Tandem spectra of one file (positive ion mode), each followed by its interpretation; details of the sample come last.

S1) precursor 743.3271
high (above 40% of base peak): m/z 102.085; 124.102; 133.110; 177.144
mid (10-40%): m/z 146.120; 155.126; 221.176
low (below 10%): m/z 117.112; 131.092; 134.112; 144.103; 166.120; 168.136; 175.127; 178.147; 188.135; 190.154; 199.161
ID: Low-mass fragments fit 144.103 C7H14NO2+, 117.112 C4H13N4+. RT 196 s.

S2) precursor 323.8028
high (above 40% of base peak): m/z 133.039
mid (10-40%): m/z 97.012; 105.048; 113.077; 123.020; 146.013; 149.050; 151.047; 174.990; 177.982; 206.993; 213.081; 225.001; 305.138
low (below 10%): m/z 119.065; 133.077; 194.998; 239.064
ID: No confident match or formula. RT 207 s.

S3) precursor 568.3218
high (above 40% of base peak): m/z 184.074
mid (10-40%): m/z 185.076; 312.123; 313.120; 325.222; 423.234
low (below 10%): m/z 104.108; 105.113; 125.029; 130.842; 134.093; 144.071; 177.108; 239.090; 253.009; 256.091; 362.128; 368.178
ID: Low-mass fragments fit 105.113 C3H13N4+, 104.108 C5H14NO+. RT 304 s.

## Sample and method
Sample origin: Homo sapiens
Instrument: maXis
Method: organic extract, maXis
Material: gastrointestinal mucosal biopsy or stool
Title: Human dataset
